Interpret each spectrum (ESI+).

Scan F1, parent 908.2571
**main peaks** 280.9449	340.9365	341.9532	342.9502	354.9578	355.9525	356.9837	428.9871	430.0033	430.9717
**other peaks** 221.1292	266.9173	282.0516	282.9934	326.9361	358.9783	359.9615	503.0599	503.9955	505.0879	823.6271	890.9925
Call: Likely siloxane background ion. A better scan would help confirm this. RT = 1441 s

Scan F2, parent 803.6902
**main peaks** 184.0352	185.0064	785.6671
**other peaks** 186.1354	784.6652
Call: Best ion formula, uncertain: C46H94N2O6P+. What was isolated is the M+2 isotope of that ion. RT = 1433 s

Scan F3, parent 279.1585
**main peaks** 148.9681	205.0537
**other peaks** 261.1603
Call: Best ion formula, uncertain: C16H23O4+. Much of the strong signal is not assigned to this ion. RT = 1432 s

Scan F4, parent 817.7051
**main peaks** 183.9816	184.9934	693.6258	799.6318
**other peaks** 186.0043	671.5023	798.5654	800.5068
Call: Best ion formula, uncertain: C47H96N2O6P+. What was isolated is the M+2 isotope of that ion. RT = 1444 s

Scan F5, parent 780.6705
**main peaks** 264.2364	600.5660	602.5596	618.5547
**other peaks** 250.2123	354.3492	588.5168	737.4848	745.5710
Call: The ion is C47H90NO7+. A better scan would help confirm this. RT = 1437 s

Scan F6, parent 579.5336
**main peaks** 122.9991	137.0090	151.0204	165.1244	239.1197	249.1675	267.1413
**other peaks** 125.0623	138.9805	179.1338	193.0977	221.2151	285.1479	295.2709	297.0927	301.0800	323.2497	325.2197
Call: The ion is C37H71O4+. A better scan would help confirm this. Much of the strong signal is not assigned to this ion. RT = 1445 s

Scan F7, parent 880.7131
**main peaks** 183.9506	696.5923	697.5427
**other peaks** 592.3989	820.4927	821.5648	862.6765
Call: The ion is C52H99NO7P+. A better scan would help confirm this. Much of the strong signal is not assigned to this ion. RT = 1453 s

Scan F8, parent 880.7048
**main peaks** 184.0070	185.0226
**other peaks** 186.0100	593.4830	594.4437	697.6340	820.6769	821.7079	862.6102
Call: Best ion formula, uncertain: C52H97NO7P+. What was isolated is the M+2 isotope of that ion. RT = 1432 s

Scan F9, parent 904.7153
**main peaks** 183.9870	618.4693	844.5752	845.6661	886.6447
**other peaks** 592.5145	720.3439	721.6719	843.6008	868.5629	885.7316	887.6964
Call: Best ion formula, uncertain: C54H99NO7P+. A better scan would help confirm this. RT = 1437 s

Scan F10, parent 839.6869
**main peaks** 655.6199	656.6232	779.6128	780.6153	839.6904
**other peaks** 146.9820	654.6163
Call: The ion is C47H95N2NaO6P+. What was isolated is the M+2 isotope of that ion. RT = 1451 s

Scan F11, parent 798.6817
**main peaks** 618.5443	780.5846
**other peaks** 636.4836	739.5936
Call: Best ion formula, uncertain: C47H92NO8+. A better scan would help confirm this. Much of the strong signal is not assigned to this ion. RT = 1436 s

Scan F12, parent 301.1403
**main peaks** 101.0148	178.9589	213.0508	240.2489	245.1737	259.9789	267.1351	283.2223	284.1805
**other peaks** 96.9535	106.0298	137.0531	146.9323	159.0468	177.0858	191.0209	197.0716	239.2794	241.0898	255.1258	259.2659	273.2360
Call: The ion is C16H22NaO4+. This ion alone may not settle the call. RT = 1446 s

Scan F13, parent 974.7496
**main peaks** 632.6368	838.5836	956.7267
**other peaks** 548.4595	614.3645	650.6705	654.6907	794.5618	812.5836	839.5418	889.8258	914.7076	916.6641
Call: Best ion formula, uncertain: C54H104NO13+. RT = 1439 s

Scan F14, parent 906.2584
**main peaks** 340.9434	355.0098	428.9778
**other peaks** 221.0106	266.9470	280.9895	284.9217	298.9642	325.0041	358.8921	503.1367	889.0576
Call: Likely siloxane background ion. A better scan would help confirm this. RT = 1441 s

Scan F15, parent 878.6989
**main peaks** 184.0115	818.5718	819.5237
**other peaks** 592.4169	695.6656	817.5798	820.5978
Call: Best ion formula, uncertain: C52H97NO7P+. A better scan would help confirm this. RT = 1438 s

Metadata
Species: Homo sapiens
Acquired on: LTQ Velos ETD
Study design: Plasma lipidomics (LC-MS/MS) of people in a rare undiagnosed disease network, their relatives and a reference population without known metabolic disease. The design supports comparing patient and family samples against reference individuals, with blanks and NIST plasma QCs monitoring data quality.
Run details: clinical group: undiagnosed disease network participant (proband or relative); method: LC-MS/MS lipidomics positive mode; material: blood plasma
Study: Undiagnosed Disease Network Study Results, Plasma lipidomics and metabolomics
